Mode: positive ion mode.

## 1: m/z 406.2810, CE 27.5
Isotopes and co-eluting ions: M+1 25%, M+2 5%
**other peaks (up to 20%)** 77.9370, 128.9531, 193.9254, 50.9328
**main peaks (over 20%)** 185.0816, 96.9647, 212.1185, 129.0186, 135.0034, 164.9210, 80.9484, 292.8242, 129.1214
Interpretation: C20H40NO7+; most likely C20H36O7 as [M+NH4]+. No structure assigned. Some main peaks are unassigned, so the spectrum may be mixed. Retention time: 17.2 min.

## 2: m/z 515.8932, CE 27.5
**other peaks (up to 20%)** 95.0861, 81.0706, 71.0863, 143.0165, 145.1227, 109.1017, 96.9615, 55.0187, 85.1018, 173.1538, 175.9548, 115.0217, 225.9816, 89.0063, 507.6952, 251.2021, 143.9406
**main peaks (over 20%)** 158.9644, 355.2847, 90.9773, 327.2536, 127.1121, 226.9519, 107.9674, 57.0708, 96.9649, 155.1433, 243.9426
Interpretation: Probably not a sample metabolite as such: salt cluster ion, C6H6NO15Na8+. (p = 0.73). Retention time: 17.4 min.

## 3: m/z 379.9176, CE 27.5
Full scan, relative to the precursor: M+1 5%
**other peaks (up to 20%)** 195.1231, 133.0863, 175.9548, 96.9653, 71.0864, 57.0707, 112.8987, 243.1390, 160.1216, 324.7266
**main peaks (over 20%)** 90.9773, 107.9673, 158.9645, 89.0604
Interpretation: Probably not a sample metabolite as such: salt cluster ion, C4H4NO11Na6+. (p = 0.87). Retention time: 17.4 min.

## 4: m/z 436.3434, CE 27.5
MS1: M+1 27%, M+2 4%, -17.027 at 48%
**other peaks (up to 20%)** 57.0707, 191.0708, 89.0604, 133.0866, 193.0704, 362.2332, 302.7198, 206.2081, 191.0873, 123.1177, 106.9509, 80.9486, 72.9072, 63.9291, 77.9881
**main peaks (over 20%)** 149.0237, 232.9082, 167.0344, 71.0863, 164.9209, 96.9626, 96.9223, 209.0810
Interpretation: Tentatively Diisononyl phthalate, CC(C)CCCCCCOC(=O)c1ccccc1C(=O)OCCCCCCC(C)C or a related isomer (C26H42O4, [M+NH4]+). (p = 0.66). Retention time: 17.4 min.
Ranked candidates for C26H42O4 [M+NH4]+: Diisononyl phthalate, CC(C)CCCCCCOC(=O)c1ccccc1C(=O)OCCCCCCC(C)C, p=26%; 3-O-pentadecyl 1-O-propyl benzene-1,3-dicarboxylate, CCCCCCCCCCCCCCCOC(=O)c1cccc(C(=O)OCCC)c1, p=3%; Dinonyl phthalate, CCCCCCCCCOC(=O)c1ccccc1C(=O)OCCCCCCCCC, p=3%; Octyl decyl phthalate, CCCCCCCCCCOC(=O)c1ccccc1C(=O)OCCCCCCCC, p=3%; none of these, p=65%
Assigned peaks: 209.0810: C11H13O4+; 191.0708: C11H11O3+; 167.0344: C8H7O4+; 149.0237: C8H5O3+; 123.1177: C9H15+; 71.0863: C5H11+; 57.0707: C4H9+

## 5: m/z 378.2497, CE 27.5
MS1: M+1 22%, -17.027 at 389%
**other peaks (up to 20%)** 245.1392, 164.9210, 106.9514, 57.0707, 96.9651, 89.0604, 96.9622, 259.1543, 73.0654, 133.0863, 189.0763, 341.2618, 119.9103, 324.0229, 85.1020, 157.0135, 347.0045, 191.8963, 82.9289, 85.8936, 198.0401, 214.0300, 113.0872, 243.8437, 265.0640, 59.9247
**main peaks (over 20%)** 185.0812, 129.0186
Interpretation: Likely Tributyl citrate, CCCCOC(=O)CC(O)(CC(=O)OCCCC)C(=O)OCCCC (C18H32O7, [M+NH4]+). Likely class: Carboxylic acids and derivatives. (p = 0.70). Retention time: 17.3 min.
Ranked candidates for C18H32O7 [M+NH4]+: Tributyl citrate, CCCCOC(=O)CC(O)(CC(=O)OCCCC)C(=O)OCCCC, p=70%; tris(2-methylpropyl) 2-hydroxypropane-1,2,3-tricarboxylate, CC(C)COC(=O)CC(O)(CC(=O)OCC(C)C)C(=O)OCC(C)C, p=5%; dibutyl 2-(1-butylperoxyethenyl)-2-hydroxybutanedioate, C=C(OOCCCC)C(O)(CC(=O)OCCCC)C(=O)OCCCC, p=3%; none of these, p=22%
Assigned peaks: 259.1543: C13H23O5+; 245.1392: C12H21O5+ (*C(O)(CC(=O)OCCCC)C(=O)OCCCC); 189.0763: C8H13O5+; 185.0812: C9H13O4+; 157.0135: C6H5O5+; 133.0863: C6H13O3+; 129.0186: C5H5O4+; 89.0604: C4H9O2+; 85.1020: C6H13+; 73.0654: C4H9O+ (*OCCCC); 57.0707: C4H9+ (*CCCC)

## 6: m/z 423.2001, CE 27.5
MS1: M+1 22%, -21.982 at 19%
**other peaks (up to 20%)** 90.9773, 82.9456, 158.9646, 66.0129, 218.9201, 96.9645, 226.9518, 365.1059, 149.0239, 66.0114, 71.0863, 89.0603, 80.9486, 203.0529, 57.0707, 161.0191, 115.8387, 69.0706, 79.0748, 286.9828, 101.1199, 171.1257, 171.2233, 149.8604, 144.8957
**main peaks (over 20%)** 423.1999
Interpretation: The ion is C20H32NaO8+. This ion alone may not settle the call. Retention time: 17.3 min.

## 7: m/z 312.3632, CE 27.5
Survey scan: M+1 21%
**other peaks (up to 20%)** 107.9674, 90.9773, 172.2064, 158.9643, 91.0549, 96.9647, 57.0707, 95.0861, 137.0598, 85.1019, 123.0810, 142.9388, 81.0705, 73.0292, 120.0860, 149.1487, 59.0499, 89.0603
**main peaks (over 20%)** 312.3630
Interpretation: Low-mass fragments fit 172.2064 C11H26N+, 95.0861 C7H11+, 91.0549 C7H7+, 89.0603 C4H9O2+, 85.1019 C6H13+, 81.0705 C6H9+. Possible markers: 91.0549 (benzyl or tropylium). No confident formula. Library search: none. Retention time: 17.4 min.

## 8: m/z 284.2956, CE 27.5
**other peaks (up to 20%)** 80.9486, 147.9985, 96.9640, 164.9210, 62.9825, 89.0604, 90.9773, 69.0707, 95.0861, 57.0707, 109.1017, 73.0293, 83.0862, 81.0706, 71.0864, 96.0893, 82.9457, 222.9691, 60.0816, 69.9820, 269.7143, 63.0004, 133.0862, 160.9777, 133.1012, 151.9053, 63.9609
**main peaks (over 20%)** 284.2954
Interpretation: Tentative composition C18H38NO+. This spectrum alone may not be enough to confirm it. The spectrum may be mixed. Retention time: 17.4 min.

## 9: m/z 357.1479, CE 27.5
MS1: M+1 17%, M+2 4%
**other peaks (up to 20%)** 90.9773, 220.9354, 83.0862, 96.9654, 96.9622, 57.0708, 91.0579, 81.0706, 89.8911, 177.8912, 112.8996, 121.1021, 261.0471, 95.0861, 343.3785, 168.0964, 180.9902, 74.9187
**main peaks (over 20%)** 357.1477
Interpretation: The ion is C24H21O3+. Possibly formed in the source. Retention time: 17.3 min.

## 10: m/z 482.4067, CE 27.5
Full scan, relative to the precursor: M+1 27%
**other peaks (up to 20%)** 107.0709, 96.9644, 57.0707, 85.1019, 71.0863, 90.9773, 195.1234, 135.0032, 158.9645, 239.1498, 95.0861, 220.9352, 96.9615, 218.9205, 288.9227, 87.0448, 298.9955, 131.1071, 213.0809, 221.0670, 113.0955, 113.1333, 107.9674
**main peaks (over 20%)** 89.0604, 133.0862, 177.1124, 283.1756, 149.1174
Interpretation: C25H56NO7+; most likely C25H52O7 as [M+NH4]+. No structure assigned. Likely class: Organooxygen compounds. (p = 0.88). Retention time: 17.4 min.
Ranked candidates for C25H52O7 [M+NH4]+: CCCCCCCCCCCCCOCCOCCOCCOCCOCCOCCO, p=24%; CCCCCCCCCCCC(C)OCCOCCOCCOCCOCCOCCO (in silico), p=8%; none of these, p=68%
Assigned peaks: 283.1756: C12H27O7+; 239.1498: C10H23O6+; 195.1234: C8H19O5+; 149.1174: C7H17O3+; 107.0709: C4H11O3+; 85.1019: C6H13+; 71.0863: C5H11+; 57.0707: C4H9+

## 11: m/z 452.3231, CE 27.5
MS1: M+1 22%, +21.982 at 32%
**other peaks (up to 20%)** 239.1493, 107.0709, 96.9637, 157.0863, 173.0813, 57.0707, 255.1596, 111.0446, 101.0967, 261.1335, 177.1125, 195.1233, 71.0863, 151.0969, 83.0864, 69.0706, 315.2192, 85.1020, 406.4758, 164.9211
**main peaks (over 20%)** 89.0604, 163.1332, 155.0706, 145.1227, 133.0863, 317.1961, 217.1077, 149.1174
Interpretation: Likely Bis[2-(2-butoxyethoxy)ethyl] hexandioate, CCCCOCCOCCOC(=O)CCCCC(=O)OCCOCCOCCCC (C22H42O8, [M+NH4]+). (p = 0.72). Retention time: 17.4 min.
Ranked candidates for C22H42O8 [M+NH4]+: Bis[2-(2-butoxyethoxy)ethyl] hexandioate, CCCCOCCOCCOC(=O)CCCCC(=O)OCCOCCOCCCC, p=72%; none of these, p=28%
Assigned peaks: 239.1493: C10H23O6+; 217.1077: C10H17O5+; 195.1233: C8H19O5+; 177.1125: C8H17O4+; 173.0813: C8H13O4+; 163.1332: C8H19O3+ (*OCCOCCOCCCC); 157.0863: C8H13O3+; 155.0706: C8H11O3+; 151.0969: C6H15O4+; 149.1174: C7H17O3+; 145.1227: C8H17O2+ (*CCOCCOCCCC); 133.0863: C6H13O3+; 111.0446: C6H7O2+; 107.0709: C4H11O3+; 101.0967: C6H13O+ (*CCOCCCC); 89.0604: C4H9O2+; 83.0864: C6H11+; 71.0863: C5H11+; 69.0706: C5H9+; 57.0707: C4H9+ (*CCCC)

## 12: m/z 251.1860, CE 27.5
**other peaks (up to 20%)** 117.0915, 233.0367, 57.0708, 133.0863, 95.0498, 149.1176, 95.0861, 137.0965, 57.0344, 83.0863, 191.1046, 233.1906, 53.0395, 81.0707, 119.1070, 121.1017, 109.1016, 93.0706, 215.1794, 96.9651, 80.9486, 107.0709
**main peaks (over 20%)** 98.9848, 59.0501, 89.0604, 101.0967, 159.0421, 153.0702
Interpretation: C12H27O5+; most likely C12H26O5 as [M+H]+. No structure assigned. (p = 0.95) The spectrum may be mixed. Retention time: 17.3 min.
Ranked candidates for C12H26O5 [M+H]+: Tetrapropylene glycol, CC(O)COC(C)COC(C)COC(C)CO, p=31%; 1-[2-[2-(2-hydroxypropoxy)propoxy]propoxy]propan-2-ol, CC(O)COCC(C)OCC(C)OCC(C)O, p=6%; 3-[3-[3-(3-hydroxypropoxy)propoxy]propoxy]propan-1-ol, OCCCOCCCOCCCOCCCO, p=5%; CC(O)COC(C)COCC(C)OCC(C)O, p=3%; none of these, p=55%
Assigned peaks: 149.1176: C7H17O3+; 137.0965: C9H13O+; 133.0863: C6H13O3+; 121.1017: C9H13+; 119.1070: C6H15O2+; 117.0915: C6H13O2+; 109.1016: C8H13+; 107.0709: C4H11O3+; 101.0967: C6H13O+; 95.0861: C7H11+; 95.0498: C6H7O+; 93.0706: C7H9+; 89.0604: C4H9O2+; 83.0863: C6H11+; 81.0707: C6H9+; 59.0501: C3H7O+; 57.0708: C4H9+; 57.0344: C3H5O+; 53.0395: C4H5+

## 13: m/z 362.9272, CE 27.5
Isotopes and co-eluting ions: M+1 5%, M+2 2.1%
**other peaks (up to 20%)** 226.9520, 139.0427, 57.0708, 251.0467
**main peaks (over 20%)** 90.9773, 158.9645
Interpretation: Probably not a sample metabolite as such: salt cluster ion, C5H5O10Na6+. (p = 0.94). Retention time: 17.4 min.

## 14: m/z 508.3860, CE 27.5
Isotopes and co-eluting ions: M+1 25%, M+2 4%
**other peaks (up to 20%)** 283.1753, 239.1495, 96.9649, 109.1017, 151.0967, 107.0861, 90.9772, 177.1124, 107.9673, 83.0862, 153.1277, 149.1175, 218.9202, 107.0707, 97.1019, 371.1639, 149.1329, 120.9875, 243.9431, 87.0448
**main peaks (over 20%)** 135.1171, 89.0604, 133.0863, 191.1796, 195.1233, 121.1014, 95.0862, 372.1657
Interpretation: C26H54NO8+; most likely C26H50O8 as [M+NH4]+. No structure assigned. (p = 0.75). Retention time: 17.3 min.
Assigned peaks: 283.1753: C12H27O7+; 239.1495: C10H23O6+; 195.1233: C8H19O5+; 191.1796: C14H23+; 177.1124: C8H17O4+; 153.1277: C10H17O+; 151.0967: C6H15O4+; 149.1329: C11H17+; 149.1175: C7H17O3+; 135.1171: C10H15+; 133.0863: C6H13O3+; 121.1014: C9H13+; 109.1017: C8H13+; 107.0861: C8H11+; 107.0707: C4H11O3+; 97.1019: C7H13+; 95.0862: C7H11+; 89.0604: C4H9O2+; 87.0448: C4H7O2+; 83.0862: C6H11+

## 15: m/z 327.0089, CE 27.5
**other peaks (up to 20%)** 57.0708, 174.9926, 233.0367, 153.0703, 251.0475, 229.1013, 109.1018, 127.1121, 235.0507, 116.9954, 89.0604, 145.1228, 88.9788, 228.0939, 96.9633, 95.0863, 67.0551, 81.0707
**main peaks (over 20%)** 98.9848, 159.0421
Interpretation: Tentative composition C9H19Cl3O4P+. The spectrum may be mixed. Retention time: 17.3 min.

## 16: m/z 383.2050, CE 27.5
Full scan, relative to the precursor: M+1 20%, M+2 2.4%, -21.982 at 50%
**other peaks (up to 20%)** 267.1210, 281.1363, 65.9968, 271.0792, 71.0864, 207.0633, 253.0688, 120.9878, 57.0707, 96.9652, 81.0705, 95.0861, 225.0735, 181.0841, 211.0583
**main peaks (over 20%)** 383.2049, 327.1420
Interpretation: Likely Tributyl citrate, CCCCOC(=O)CC(O)(CC(=O)OCCCC)C(=O)OCCCC (C18H32O7, [M+Na]+). (p = 0.89). Retention time: 17.3 min.
Ranked candidates for C18H32O7 [M+Na]+: Tributyl citrate, CCCCOC(=O)CC(O)(CC(=O)OCCCC)C(=O)OCCCC, p=89%; tris(2-methylpropyl) 2-hydroxypropane-1,2,3-tricarboxylate, CC(C)COC(=O)CC(O)(CC(=O)OCC(C)C)C(=O)OCC(C)C, p=6%; none of these, p=5%
Assigned peaks: 383.2049: C18H32NaO7+ (precursor); 327.1420: C14H24NaO7+ loss of C4H8; 281.1363: C13H22NaO5+; 271.0792: C10H16NaO7+; 267.1210: C12H20NaO5+; 253.0688: C10H14NaO6+; 207.0633: C9H12NaO4+; 71.0864: C5H11+

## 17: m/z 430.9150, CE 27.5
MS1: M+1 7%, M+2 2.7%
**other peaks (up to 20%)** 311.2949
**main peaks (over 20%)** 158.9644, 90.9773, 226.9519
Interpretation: Probably not a sample metabolite as such: salt cluster ion, C6H6O12Na7+. (p = 0.84). Retention time: 17.4 min.

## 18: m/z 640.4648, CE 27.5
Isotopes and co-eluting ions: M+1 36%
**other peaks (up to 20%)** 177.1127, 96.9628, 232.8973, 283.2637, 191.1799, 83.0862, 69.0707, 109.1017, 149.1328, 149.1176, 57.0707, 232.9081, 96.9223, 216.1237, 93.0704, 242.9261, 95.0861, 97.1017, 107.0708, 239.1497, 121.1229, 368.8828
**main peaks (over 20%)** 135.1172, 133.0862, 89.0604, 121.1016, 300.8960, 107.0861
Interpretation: Tentative composition C32H66NO11+. This spectrum alone may not be enough to confirm it. (p = 0.79). Retention time: 17.4 min.
Assigned peaks: 283.2637: C18H35O2+; 239.1497: C10H23O6+; 216.1237: C10H18NO4+; 191.1799: C14H23+; 177.1127: C8H17O4+; 149.1328: C11H17+; 149.1176: C7H17O3+; 135.1172: C10H15+; 133.0862: C6H13O3+; 121.1016: C9H13+; 109.1017: C8H13+; 107.0861: C8H11+; 107.0708: C4H11O3+; 97.1017: C7H13+; 95.0861: C7H11+; 93.0704: C7H9+; 89.0604: C4H9O2+; 83.0862: C6H11+; 69.0707: C5H9+; 57.0707: C4H9+

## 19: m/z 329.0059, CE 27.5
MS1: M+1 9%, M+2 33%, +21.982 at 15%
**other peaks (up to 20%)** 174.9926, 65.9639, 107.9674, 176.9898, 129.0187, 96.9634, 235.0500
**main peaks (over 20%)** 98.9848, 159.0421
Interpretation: Tentative composition C9H19Cl3O4P+. The selected precursor is its M+2 isotope peak. Retention time: 17.3 min.

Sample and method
Species: Homo sapiens
Instrument: Thermo Q Exactive Orbitrap
Clinical group: healthy
Material: adipose tissue
Extract: acetonitrile phase (polar lipids)
Sample: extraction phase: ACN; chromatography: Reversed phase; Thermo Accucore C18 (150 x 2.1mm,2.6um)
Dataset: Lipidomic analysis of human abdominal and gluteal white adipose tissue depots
